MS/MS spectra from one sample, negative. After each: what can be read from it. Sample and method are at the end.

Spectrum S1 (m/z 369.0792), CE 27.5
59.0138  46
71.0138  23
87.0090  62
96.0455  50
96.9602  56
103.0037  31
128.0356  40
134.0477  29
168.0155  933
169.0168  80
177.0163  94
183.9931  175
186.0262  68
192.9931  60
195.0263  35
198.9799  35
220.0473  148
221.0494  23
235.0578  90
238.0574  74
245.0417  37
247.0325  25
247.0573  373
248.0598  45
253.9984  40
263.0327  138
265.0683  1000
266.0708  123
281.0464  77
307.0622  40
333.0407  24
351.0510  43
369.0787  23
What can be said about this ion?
By mass alone: 87.0090 C3H3O3-. Tentative formulas, best first: C12H21N2O7S2- (92% of fragment height). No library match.

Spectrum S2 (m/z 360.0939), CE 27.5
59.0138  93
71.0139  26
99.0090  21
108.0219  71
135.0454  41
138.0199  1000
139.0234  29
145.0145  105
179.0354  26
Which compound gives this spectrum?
Tentatively p-Nitrophenyl-alpha-galactopyranoside, O=[N+]([O-])c1ccc(OC2OC(CO)C(O)C(O)C2O)cc1 or a related isomer (C12H15NO8, [M+CH3COO]-).
Possible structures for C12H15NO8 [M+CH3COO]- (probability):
  0.51 p-Nitrophenyl-alpha-galactopyranoside, O=[N+]([O-])c1ccc(OC2OC(CO)C(O)C(O)C2O)cc1
  0.24 O=[N+]([O-])c1ccccc1OC1OC(CO)C(O)C(O)C1O
  0.25 not listed
Peak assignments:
  59.0138 = C2H3O2-
  135.0454 = C8H7O2-
  138.0199 = C6H4NO3-
  145.0145 = C5H5O5-

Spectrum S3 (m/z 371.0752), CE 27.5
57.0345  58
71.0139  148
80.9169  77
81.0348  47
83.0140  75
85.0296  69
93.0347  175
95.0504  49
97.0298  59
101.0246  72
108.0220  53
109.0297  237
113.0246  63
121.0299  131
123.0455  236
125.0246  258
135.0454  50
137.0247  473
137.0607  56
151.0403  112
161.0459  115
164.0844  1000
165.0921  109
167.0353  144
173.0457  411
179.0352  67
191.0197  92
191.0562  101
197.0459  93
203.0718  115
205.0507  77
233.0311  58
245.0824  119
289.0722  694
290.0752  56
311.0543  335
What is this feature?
Mass differences fit C2H4O2 to 311.0543. By mass alone: 161.0459 C6H9O5-, 125.0246 C6H5O3-, 123.0455 C7H7O2-, 113.0246 C5H5O3-, 109.0297 C6H5O2-, 101.0246 C4H5O3-, 97.0298 C5H5O2-, 93.0347 C6H5O-, 85.0296 C4H5O2-, 83.0140 C4H3O2-, 71.0139 C3H3O2-, 57.0345 C3H5O-. Commonly read as 93.0347 (phenolate), though other structures fit. No formula scored well. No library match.

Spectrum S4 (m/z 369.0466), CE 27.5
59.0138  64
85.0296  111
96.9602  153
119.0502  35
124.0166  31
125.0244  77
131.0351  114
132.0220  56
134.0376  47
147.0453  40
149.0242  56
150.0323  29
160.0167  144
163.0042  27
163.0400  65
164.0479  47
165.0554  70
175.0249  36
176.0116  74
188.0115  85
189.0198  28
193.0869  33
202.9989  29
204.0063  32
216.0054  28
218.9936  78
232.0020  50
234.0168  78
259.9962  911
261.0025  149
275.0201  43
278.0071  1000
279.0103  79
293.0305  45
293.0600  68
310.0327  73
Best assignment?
Tentative composition C15H13O11-.
Peak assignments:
  59.0138 = C2H3O2-
  85.0296 = C4H5O2-
  125.0244 = C6H5O3-
  131.0351 = C5H7O4-
  147.0453 = C9H7O2-
  149.0242 = C8H5O3-
  163.0400 = C9H7O3-
  165.0554 = C9H9O3-
  275.0201 = C13H7O7- loss of C2H6O4
  293.0305 = C13H9O8- loss of C2H4O3

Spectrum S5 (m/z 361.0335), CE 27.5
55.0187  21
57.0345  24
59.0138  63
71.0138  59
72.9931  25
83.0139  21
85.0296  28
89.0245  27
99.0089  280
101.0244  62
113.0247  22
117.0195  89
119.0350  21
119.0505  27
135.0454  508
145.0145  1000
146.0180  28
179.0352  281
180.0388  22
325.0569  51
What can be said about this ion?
Tentative composition C14H14ClO9-.
Peak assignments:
  59.0138 = C2H3O2-
  71.0138 = C3H3O2-
  99.0089 = C4H3O3-
  101.0244 = C4H5O3-
  117.0195 = C4H5O4-
  135.0454 = C8H7O2-
  145.0145 = C5H5O5-
  179.0352 = C9H7O4-
  325.0569 = C14H13O9- loss of HCl

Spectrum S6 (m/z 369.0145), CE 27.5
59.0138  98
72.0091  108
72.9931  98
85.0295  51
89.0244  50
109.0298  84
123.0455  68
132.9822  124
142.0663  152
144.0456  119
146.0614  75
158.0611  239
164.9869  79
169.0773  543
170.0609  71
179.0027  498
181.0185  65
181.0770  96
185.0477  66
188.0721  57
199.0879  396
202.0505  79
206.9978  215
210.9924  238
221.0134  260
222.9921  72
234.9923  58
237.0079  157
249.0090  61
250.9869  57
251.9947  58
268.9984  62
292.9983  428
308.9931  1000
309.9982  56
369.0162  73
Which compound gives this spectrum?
Mass differences fit C2H4O2 to 308.9931. By mass alone: 142.0663 C10H8N-, 123.0455 C7H7O2-, 109.0298 C6H5O2-, 85.0295 C4H5O2-, 72.9931 C2HO3-, 72.0091 C2H2NO2-, 59.0138 C2H3O2-. Tentative formulas, best first: C12H9N4O8S- (93% of fragment height). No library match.

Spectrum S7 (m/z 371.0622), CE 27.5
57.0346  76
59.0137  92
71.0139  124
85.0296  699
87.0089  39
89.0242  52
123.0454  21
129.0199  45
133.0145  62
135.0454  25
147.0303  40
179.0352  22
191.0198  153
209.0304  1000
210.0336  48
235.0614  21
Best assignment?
[M-H]- of C15H16O11; best candidate, uncertain: 2-O-caffeoylglucaric acid, O=C(C=Cc1ccc(O)c(O)c1)OC(C(=O)O)C(O)C(O)C(O)C(=O)O. Likely class: Organooxygen compounds.
Possible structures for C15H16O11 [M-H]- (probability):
  0.66 2-O-caffeoylglucaric acid, O=C(C=Cc1ccc(O)c(O)c1)OC(C(=O)O)C(O)C(O)C(O)C(=O)O
  0.07 O=C(C=Cc1ccc(O)c(O)c1)OC(=O)C(O)C(O)C(O)C(O)C(=O)O
  0.27 not listed
Peak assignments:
  57.0346 = C3H5O-
  59.0137 = C2H3O2-
  71.0139 = C3H3O2-
  85.0296 = C4H5O2-
  89.0242 = C3H5O3-
  129.0199 = C5H5O4-
  133.0145 = C4H5O5-
  147.0303 = C5H7O5-
  191.0198 = C6H7O7-
  209.0304 = C6H9O8-

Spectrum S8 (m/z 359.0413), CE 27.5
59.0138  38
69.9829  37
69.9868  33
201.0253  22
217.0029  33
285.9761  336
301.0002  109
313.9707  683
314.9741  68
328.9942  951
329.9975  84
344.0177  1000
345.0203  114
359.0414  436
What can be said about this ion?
Tentatively COc1cc2c(=O)oc3c(O)c(OC)c(OC)c4c(=O)oc(c1O)c2c34 or a related isomer (C17H12O9, [M-H]-).

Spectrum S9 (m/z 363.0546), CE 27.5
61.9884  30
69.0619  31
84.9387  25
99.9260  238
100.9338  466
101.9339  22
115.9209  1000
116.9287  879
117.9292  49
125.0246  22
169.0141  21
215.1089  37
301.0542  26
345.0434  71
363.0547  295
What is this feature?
Likely inorganic or metal-containing ion.

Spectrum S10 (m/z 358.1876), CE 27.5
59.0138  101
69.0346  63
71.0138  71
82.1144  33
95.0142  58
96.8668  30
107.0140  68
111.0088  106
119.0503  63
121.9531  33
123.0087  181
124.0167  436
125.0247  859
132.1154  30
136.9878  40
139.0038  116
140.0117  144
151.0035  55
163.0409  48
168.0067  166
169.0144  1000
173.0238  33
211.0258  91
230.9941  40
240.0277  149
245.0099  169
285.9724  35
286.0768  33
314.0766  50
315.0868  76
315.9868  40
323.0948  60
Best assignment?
Tentative formulas, best first: C17H28NO7- (80% of fragment height). The first would be C17H29NO7 as [M-H]-. Assuming C17H28NO7-: peaks explained: 169.0144 C7H5O5-, 163.0409 C9H7O3-, 125.0247 C6H5O3-, 119.0503 C8H7O-, 111.0088 C5H3O3-, 95.0142 C5H3O2-, 71.0138 C3H3O2-, 69.0346 C4H5O-, 59.0138 C2H3O2-. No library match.

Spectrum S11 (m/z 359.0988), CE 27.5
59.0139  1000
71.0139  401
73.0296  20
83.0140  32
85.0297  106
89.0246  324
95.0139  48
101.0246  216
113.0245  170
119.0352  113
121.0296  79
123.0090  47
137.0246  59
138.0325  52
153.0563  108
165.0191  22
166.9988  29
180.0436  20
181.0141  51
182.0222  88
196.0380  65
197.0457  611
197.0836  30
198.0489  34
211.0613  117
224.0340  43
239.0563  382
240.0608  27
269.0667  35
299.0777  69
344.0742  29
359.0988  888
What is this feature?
Tentatively COc1cc(C(=O)OCC2OC(O)C(O)C(O)C2O)cc(OC)c1O or a related isomer (C15H20O10, [M-H]-). Likely class: Tannins.
Possible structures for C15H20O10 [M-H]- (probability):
  0.64 COc1cc(C(=O)OCC2OC(O)C(O)C(O)C2O)cc(OC)c1O
  0.36 not listed
Peak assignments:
  59.0139 = C2H3O2-
  71.0139 = C3H3O2-
  85.0297 = C4H5O2-
  89.0246 = C3H5O3-
  95.0139 = C5H3O2-
  101.0246 = C4H5O3-
  113.0245 = C5H5O3-
  119.0352 = C4H7O4-
  121.0296 = C7H5O2-
  137.0246 = C7H5O3-
  153.0563 = C8H9O3-
  181.0141 = C8H5O5-
  197.0457 = C9H9O5-
  211.0613 = C10H11O5-
  239.0563 = C11H11O6-
  299.0777 = C13H15O8- loss of C2H4O2
  359.0988 = C15H19O10- (precursor)

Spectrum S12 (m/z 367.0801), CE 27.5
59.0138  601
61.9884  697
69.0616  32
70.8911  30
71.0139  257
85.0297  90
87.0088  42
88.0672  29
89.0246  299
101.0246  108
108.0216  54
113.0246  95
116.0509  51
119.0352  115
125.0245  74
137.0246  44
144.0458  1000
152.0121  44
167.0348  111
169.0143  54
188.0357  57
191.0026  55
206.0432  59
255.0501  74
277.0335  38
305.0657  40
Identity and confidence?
By mass alone: 125.0245 C6H5O3-, 119.0352 C4H7O4-, 116.0509 C8H6N-, 113.0246 C5H5O3-, 101.0246 C4H5O3-, 89.0246 C3H5O3-, 85.0297 C4H5O2-, 71.0139 C3H3O2-, 59.0138 C2H3O2-. Commonly read as 89.0246 (lactate), though other structures fit. No formula scored well. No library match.

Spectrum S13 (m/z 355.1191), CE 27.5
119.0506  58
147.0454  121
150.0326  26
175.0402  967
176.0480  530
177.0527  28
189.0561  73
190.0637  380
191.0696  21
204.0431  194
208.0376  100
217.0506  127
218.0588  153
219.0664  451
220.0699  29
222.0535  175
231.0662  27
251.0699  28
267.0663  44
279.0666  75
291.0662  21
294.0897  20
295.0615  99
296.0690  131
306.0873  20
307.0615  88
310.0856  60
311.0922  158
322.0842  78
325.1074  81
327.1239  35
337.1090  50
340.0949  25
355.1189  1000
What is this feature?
Tentatively Balanophonin, COc1cc(C2Oc3c(OC)cc(C=CC=O)cc3C2CO)ccc1O or a related isomer (C20H20O6, [M-H]-).
Possible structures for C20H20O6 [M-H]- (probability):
  0.20 Balanophonin, COc1cc(C2Oc3c(OC)cc(C=CC=O)cc3C2CO)ccc1O
  0.07 Melianoninol, COc1ccc2c(c1)C(CO)C(c1cc(O)c(C=CC=O)cc1OC)O2
  0.04 COc1cc(O)cc(C2Oc3c(OC)cc(C=CC=O)cc3C2CO)c1
  0.04 COc1cc(C2Oc3c(OC)ccc(C=CC=O)c3C2CO)ccc1O
  0.65 not listed
Peak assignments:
  119.0506 = C8H7O-
  147.0454 = C9H7O2-
  175.0402 = C10H7O3-
  176.0480 = C10H8O3-•
  189.0561 = C11H9O3-
  190.0637 = C11H10O3-•
  204.0431 = C11H8O4-•
  208.0376 = C10H8O5-•
  217.0506 = C12H9O4-
  218.0588 = C12H10O4-•
  219.0664 = C12H11O4-
  222.0535 = C11H10O5-•
  267.0663 = C16H11O4- loss of C4H8O2
  279.0666 = C17H11O4- loss of C3H8O2
  295.0615 = C17H11O5- loss of C3H8O
  296.0690 = C17H12O5-•
  307.0615 = C18H11O5- loss of C2H8O
  311.0922 = C18H15O5- loss of C2H4O
  325.1074 = C19H17O5- loss of CH2O
  337.1090 = C20H17O5- loss of H2O
  355.1189 = C20H19O6- (precursor)

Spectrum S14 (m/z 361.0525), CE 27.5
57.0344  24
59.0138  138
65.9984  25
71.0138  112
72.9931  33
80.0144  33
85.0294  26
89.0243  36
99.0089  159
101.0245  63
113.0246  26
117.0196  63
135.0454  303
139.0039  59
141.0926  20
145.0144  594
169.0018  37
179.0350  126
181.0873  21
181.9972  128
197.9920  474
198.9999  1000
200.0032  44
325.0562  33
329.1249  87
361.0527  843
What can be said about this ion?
Mass differences fit C6H10O5 to 198.9999. Tentative formulas, best first: C12H13N2O11- (90% of fragment height). The first would be C12H14N2O11 as [M-H]-. Assuming C12H13N2O11-: peaks explained: 179.0350 C9H7O4-, 145.0144 C5H5O5-, 135.0454 C8H7O2-, 117.0196 C4H5O4-, 101.0245 C4H5O3-, 99.0089 C4H3O3-, 71.0138 C3H3O2-, 59.0138 C2H3O2-. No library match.

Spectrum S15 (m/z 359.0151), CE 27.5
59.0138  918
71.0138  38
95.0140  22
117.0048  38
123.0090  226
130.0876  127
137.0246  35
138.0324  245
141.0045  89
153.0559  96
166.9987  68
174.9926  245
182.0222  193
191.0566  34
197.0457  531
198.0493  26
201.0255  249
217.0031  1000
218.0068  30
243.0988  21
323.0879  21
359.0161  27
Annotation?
By mass alone: 153.0559 C8H9O3-, 130.0876 C6H12NO2-, 59.0138 C2H3O2-. No formula scored well. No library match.

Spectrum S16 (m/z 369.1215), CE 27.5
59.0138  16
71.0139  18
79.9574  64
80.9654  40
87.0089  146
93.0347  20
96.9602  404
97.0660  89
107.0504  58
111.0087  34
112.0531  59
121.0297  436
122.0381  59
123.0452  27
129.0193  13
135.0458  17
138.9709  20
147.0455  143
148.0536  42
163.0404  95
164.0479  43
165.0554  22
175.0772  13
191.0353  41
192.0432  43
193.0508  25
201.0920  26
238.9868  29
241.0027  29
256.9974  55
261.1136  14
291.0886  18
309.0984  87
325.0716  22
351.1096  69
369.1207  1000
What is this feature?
Tentative formulas, best first: C14H25O9S- (90% of fragment height). Assuming C14H25O9S-: peaks explained: 256.9974 C6H9O9S-, 241.0027 C6H9O8S-, 238.9868 C6H7O8S-, 201.0920 C13H13O2-, 193.0508 C10H9O4-, 191.0353 C10H7O4-, 165.0554 C9H9O3-, 163.0404 C9H7O3-, 147.0455 C9H7O2-, 138.9709 C2H3O5S-, 123.0452 C7H7O2-, 121.0297 C7H5O2-, 111.0087 C5H3O3-, 107.0504 C7H7O-, 97.0660 C6H9O-, 96.9602 HO4S-, 93.0347 C6H5O-, 87.0089 C3H3O3-, 80.9654 HO3S-, 71.0139 C3H3O2-. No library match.

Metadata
Organism listed for the study: Stachyurus yunnanensis
Instrument: Q Exactive
Dataset: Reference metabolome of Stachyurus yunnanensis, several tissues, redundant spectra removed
